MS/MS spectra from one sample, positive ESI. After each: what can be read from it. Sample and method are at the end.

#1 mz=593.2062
peaks = [(70.0293, 260, "C3H4NO+"), (70.0327, 33), (136.0754, 477, "C8H10NO+"), (165.0541, 338, "C9H9O3+"), (182.0807, 440, "C9H12NO3+"), (205.0970, 41, "C11H13N2O2+"), (251.1019, 1000, "C12H15N2O4+"), (252.1063, 84), (297.1071, 469, "C13H17N2O6+"), (455.7070, 32)]
Result: Ion C26H33N4O12+, likely [2M+H]+ of C13H16N2O6; structure open. Another ion of the same compound would help confirm this. (p = 0.83). Observed at 2.4 min.

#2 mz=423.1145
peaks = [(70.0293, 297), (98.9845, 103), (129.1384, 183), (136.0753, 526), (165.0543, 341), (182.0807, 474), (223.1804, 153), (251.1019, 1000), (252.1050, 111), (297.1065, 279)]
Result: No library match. Ranked ion formulas (unconfirmed): C18H23N4O4S2+, score 0.15. By mass alone: 129.1384 C7H17N2+, 70.0293 C3H4NO+. Observed at 2.4 min.

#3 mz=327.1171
peaks = [(70.0293, 515, "C3H4NO+"), (98.9844, 934), (127.0152, 340), (149.0593, 435, "C9H9O2+"), (153.0542, 191, "C8H9O3+"), (166.0858, 1000, "C9H12NO2+"), (176.0702, 91, "C10H10NO2+"), (195.0648, 689, "C10H11O4+"), (212.0913, 383, "C10H14NO4+"), (281.1123, 371, "C13H17N2O5+")]
Result: Ion C14H19N2O7+, likely [M+H]+ of C14H18N2O7; structure open. (p = 0.82). Observed at 2.5 min.

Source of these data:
The study covers: Bacteria, Fungi
Instrument: Q Exactive Plus
Sample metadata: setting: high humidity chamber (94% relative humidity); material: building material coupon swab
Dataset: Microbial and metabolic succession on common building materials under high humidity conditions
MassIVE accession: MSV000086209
